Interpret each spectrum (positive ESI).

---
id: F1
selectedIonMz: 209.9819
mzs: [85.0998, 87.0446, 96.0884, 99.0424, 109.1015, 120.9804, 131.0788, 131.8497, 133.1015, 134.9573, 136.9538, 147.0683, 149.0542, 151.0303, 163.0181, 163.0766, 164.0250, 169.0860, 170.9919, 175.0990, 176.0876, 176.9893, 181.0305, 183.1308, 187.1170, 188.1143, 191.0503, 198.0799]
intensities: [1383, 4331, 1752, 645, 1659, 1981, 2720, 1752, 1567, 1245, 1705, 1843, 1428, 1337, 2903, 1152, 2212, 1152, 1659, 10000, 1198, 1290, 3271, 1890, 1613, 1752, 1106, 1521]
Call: No confident formula. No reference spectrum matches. It comes off at 1.1 min.

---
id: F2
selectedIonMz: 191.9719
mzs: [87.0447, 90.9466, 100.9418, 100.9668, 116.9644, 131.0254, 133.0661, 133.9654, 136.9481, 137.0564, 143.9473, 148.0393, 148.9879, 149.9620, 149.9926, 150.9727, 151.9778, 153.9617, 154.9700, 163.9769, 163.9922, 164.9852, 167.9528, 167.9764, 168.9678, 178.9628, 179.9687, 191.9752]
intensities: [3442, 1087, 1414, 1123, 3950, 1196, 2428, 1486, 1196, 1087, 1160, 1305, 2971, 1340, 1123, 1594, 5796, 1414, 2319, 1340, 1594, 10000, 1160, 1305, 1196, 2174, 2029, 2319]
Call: Mass differences fit CO to 163.9769, C2H2O to 149.9620. No confident formula. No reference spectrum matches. It comes off at 1.0 min.

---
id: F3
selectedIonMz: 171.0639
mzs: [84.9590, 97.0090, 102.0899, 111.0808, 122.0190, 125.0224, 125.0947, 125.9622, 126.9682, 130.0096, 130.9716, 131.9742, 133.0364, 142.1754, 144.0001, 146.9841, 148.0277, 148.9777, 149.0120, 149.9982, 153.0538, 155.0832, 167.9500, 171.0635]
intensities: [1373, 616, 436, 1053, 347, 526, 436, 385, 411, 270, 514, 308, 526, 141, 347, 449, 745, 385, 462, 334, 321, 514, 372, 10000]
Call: Mass differences fit H2O to 153.0538, C2H6O to 125.0224. No confident formula. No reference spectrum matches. It comes off at 1.0 min.

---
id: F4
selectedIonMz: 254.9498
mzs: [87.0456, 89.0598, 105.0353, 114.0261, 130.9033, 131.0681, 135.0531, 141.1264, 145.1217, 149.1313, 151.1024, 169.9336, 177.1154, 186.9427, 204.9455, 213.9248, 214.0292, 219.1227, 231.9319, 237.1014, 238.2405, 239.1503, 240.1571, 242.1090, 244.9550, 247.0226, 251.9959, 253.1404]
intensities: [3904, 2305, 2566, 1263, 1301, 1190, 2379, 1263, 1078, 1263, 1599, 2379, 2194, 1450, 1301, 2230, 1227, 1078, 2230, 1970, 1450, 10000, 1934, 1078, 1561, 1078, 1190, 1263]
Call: No confident formula. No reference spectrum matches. It comes off at 1.1 min.

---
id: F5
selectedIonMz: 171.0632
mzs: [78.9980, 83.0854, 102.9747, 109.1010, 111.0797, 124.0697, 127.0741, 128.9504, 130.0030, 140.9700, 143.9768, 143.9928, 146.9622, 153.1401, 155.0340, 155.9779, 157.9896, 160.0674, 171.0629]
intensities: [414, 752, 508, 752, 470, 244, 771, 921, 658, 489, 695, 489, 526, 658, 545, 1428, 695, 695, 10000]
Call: Best ion formula, uncertain: C6H12NaO4+. Another ion of the same compound would help confirm this. It comes off at 1.0 min.

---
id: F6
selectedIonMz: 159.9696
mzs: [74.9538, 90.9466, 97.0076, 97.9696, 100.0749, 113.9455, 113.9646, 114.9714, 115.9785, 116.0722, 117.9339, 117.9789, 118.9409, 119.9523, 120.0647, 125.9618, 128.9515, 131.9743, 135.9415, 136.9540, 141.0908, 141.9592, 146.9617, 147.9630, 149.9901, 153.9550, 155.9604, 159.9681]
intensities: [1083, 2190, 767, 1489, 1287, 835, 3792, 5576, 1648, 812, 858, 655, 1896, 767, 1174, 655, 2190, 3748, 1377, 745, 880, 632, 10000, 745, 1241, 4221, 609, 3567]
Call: Reads as inorganic or metal-containing ion. It comes off at 1.2 min.

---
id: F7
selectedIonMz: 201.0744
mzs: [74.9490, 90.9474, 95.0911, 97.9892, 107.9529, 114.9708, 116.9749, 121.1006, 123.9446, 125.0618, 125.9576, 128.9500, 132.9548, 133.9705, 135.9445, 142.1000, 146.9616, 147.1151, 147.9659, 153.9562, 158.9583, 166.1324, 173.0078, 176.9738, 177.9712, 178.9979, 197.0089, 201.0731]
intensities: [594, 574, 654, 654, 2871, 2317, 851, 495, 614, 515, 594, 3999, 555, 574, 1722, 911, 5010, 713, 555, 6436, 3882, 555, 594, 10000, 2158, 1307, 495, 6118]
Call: Reads as inorganic or metal-containing ion. It comes off at 0.9 min.

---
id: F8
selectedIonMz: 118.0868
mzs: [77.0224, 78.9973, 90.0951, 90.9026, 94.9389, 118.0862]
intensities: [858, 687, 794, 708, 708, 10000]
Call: Best ion formula, uncertain: C5H12NO2+. It comes off at 1.0 min.

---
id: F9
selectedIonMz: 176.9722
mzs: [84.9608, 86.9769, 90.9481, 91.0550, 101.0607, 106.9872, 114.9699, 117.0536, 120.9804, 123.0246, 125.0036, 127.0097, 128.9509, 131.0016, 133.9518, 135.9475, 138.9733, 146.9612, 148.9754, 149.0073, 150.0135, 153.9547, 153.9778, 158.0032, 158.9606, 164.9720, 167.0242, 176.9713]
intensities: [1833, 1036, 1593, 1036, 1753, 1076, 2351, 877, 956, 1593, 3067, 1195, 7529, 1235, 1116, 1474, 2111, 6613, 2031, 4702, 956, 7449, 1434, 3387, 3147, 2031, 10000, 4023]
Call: Mass differences fit H2O to 158.9606, CH2O to 146.9612. No confident formula. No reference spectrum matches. It comes off at 1.1 min.

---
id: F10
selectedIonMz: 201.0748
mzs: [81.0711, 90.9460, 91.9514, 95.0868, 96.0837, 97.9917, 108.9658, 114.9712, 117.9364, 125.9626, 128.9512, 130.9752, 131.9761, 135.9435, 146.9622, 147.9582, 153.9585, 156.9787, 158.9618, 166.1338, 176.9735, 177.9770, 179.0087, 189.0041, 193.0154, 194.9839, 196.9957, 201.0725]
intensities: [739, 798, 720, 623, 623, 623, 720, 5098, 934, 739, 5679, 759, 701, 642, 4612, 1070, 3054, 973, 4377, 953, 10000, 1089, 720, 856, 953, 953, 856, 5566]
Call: Reads as inorganic or metal-containing ion. This scan alone may not settle the call. It comes off at 0.9 min.

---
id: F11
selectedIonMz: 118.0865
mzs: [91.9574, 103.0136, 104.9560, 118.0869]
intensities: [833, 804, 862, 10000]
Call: The ion is C5H12NO2+. It comes off at 0.9 min.

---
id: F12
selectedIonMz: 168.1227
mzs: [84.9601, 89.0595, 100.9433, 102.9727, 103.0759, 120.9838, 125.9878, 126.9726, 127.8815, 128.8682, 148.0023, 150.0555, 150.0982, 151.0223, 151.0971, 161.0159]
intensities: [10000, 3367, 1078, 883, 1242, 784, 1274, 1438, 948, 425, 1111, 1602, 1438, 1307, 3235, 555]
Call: Best ion formula, uncertain: C6H18NO4+. Much of the strong signal is not assigned to this ion. It comes off at 1.1 min.

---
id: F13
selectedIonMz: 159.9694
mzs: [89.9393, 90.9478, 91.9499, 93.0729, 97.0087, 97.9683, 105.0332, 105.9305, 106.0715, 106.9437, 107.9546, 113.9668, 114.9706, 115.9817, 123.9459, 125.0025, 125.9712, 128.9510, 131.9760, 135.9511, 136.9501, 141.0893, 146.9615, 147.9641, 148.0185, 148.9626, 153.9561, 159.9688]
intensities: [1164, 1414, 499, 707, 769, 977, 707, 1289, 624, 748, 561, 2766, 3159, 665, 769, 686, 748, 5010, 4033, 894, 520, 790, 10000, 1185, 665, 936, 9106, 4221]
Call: Reads as inorganic or metal-containing ion. This scan alone may not settle the call. It comes off at 1.2 min.

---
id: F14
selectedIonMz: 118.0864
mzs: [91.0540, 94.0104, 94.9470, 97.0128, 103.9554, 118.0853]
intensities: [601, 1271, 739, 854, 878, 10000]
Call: The ion is C5H12NO2+. It comes off at 1.0 min.

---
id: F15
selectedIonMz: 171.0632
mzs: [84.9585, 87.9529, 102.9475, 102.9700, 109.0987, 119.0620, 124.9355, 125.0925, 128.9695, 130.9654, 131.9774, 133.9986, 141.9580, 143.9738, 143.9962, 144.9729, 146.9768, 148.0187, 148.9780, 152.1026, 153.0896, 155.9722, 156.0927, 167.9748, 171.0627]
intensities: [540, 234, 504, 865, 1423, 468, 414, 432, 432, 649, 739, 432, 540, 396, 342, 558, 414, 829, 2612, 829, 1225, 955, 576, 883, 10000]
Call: Best ion formula, uncertain: C6H12NaO4+. Another ion of the same compound would help confirm this. It comes off at 1.0 min.

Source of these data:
Acquired on: maXis
Run details: run type: blank; method: RP C18 LC-MS/MS positive, maXis qTOF
Data set: AMG 500 antibiotics 09222016
Tags: Fecal, American Gut, antibiotic
